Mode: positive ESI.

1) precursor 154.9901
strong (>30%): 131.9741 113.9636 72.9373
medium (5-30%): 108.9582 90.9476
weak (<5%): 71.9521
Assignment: Reads as inorganic or metal-containing ion. RT 6.8 min.

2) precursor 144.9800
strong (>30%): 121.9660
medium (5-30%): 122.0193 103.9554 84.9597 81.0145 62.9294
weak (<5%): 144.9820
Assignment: Reads as inorganic or metal-containing ion. RT 6.8 min.

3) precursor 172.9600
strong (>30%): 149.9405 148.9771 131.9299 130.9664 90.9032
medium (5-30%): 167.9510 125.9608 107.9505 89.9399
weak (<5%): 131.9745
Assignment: Reads as inorganic or metal-containing ion. RT 6.8 min.

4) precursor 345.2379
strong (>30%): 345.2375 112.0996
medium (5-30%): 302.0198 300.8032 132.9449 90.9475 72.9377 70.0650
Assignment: Fragments with one fitting formula: 70.0650 C4H8N+. Candidate ion formulas, none certain: C17H33N2O5+ (score 0.10, explains 40%). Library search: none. RT 6.9 min.

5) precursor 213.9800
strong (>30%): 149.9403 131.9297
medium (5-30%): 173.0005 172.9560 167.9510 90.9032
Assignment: Reads as inorganic or metal-containing ion. RT 6.9 min.

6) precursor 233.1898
strong (>30%): 233.1898 [precursor]
medium (5-30%): 217.1588 [C15H21O+] 168.9460 133.0645 [C9H9O+] 121.1008 [C9H13+]
weak (<5%): 207.9668 135.1161 [C10H15+] 107.0851 [C8H11+] 95.0850 [C7H11+] 57.0702 [C4H9+]
Assignment: Likely formula C16H24O ([M+H]+, ion C16H25O+). RT 6.9 min.
Ranked candidates for C16H24O [M+H]+: p-Octylacetophenone, CCCCCCCCc1ccc(C(C)=O)cc1, p=0.16; not listed, p=0.84

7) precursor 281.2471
strong (>30%): 109.1010 [C8H13+] 97.1012 [C7H13+] 95.0854 [C7H11+] 83.0855 [C6H11+] 81.0700 [C6H9+] 71.0859 [C5H11+] 69.0701 [C5H9+] 67.0545 [C5H7+] 57.0704 [C4H9+]
medium (5-30%): 123.1166 [C9H15+]
Assignment: A weak lead: FA 18:1;O, C18H34O3, [M+H-H2O]+. RT 7.0 min.

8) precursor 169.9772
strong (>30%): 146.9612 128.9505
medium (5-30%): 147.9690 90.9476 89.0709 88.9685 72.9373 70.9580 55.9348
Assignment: Reads as inorganic or metal-containing ion. RT 7.0 min.

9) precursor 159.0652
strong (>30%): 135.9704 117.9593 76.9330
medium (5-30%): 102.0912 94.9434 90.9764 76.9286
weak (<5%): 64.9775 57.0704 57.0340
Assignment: Reads as inorganic or metal-containing ion. RT 7.0 min.

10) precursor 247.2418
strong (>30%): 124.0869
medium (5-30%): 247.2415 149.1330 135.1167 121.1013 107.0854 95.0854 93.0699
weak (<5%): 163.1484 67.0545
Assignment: Ion formula C18H31+; adduct and structure open. Much of the strong signal is not assigned to this ion. RT 7.0 min.

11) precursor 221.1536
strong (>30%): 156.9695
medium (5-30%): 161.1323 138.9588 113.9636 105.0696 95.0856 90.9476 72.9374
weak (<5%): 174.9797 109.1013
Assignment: Ion formula C14H21O2+; adduct and structure open. This scan alone may not settle the call. Much of the strong signal is not assigned to this ion. RT 7.1 min.

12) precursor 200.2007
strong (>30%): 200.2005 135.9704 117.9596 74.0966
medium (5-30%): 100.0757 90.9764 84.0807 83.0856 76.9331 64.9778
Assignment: Likely formula C12H25NO ([M+H]+, ion C12H26NO+). Much of the strong signal is not assigned to this ion. RT 7.1 min.

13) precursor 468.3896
strong (>30%): 133.0858 89.0598
medium (5-30%): 343.2211 308.2902 94.0602 85.1010 [C6H13+] 80.9479 71.0857 [C5H11+] 57.0703 [C4H9+] 57.0622
Assignment: Tentatively Hexaethylene glycol monododecyl ether, CCCCCCCCCCCCOCCOCCOCCOCCOCCOCCO or a related isomer (C24H50O7, [M+NH4]+). Likely class: Organooxygen compounds. RT 7.1 min.
Ranked candidates for C24H50O7 [M+NH4]+: Hexaethylene glycol monododecyl ether, CCCCCCCCCCCCOCCOCCOCCOCCOCCOCCO, p=0.57; not listed, p=0.43

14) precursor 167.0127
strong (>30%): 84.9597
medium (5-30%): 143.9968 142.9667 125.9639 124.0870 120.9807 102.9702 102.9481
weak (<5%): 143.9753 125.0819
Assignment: Reads as inorganic or metal-containing ion. RT 7.1 min.

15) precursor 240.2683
strong (>30%): 240.2684 [precursor]
medium (5-30%): 200.1997 146.0201 97.1013 [C7H13+] 83.0855 [C6H11+] 71.0857 [C5H11+] 69.0700 [C5H9+] 55.0546 [C4H7+]
Assignment: Ion formula C16H34N+; adduct and structure open. RT 7.1 min.

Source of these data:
Sample origin: Homo sapiens
Acquired on: Q Exactive
Clinical group: sleep deprivation
Sampling clock time: 17:20
Method: C18 positive mode Q Exactive
Time: Visit2
Material: blood plasma
Extract: methanol-water (4:1)
Dataset: ONR Primary - Human-Plasma
Keywords: GNPS, metabolomics, sleep, humans
MassIVE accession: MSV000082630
